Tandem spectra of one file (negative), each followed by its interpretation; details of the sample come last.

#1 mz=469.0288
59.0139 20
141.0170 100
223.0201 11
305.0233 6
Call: Likely salt cluster ion: C12H18O12Na5-. Confidence 0.92.

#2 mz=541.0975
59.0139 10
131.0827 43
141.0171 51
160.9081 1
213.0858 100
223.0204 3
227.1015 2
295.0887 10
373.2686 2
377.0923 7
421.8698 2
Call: No confident match or formula.

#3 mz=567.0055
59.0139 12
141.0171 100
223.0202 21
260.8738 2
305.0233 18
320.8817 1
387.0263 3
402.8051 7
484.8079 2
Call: Likely salt cluster ion: C12H21O16PNa5-. Confidence 0.65.

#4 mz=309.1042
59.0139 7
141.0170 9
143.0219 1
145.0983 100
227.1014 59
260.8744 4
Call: Unknown.

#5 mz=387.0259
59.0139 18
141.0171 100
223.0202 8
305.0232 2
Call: Likely salt cluster ion: C10H15O10Na4-. Confidence 0.86.

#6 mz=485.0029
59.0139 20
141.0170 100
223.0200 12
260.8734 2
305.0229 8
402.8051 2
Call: Likely salt cluster ion: C12H18O12Na4K-. Confidence 0.81.

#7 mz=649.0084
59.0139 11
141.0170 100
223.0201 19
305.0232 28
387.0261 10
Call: Likely salt cluster ion: C14H24O18PNa6-. Confidence 0.87.

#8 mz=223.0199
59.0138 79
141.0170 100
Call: Likely salt cluster ion: C6H9O6Na2-. Confidence 0.97.

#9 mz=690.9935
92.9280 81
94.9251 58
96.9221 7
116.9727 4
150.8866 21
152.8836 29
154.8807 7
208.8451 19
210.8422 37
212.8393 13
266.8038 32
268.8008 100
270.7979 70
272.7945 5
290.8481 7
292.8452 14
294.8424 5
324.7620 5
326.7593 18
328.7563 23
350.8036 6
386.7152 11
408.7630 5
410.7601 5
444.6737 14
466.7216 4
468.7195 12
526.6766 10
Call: Likely inorganic or metal-containing ion. Confidence 0.65.

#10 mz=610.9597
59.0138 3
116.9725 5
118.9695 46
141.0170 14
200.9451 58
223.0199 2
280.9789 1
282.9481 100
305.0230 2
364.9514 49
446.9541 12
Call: Likely inorganic or metal-containing ion. Confidence 0.80.

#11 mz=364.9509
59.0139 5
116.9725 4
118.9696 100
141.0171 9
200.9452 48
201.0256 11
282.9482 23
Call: Likely inorganic or metal-containing ion. Confidence 0.65.

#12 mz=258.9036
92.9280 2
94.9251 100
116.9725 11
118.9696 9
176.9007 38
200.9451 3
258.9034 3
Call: Likely inorganic or metal-containing ion. Confidence 0.65.

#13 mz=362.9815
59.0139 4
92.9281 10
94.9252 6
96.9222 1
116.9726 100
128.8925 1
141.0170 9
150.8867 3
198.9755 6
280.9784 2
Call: Likely salt cluster ion: C8H12O8ClNa4-. Confidence 0.97.

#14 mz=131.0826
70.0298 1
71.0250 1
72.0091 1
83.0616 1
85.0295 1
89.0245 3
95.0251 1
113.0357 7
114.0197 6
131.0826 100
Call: Composition C5H11N2O2-; not identified further.

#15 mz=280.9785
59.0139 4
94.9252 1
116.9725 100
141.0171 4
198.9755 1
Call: Likely salt cluster ion: C6H9O6ClNa3-. Confidence 0.95.

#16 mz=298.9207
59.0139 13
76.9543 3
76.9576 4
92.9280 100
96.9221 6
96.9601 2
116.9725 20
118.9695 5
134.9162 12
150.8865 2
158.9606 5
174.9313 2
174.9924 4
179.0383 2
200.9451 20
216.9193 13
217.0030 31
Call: Likely inorganic or metal-containing ion. Confidence 0.65.

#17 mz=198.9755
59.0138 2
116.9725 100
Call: Likely inorganic or metal-containing ion. Confidence 0.80.

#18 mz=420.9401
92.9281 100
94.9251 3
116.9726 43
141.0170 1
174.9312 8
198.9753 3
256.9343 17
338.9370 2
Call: Likely inorganic or metal-containing ion. Confidence 0.80.

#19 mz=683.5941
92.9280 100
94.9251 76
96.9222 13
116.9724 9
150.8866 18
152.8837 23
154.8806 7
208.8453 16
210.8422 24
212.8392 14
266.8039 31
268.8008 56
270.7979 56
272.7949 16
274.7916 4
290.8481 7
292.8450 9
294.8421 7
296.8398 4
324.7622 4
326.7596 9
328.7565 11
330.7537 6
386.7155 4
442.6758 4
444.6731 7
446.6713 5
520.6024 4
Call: Likely inorganic or metal-containing ion. Confidence 0.65.
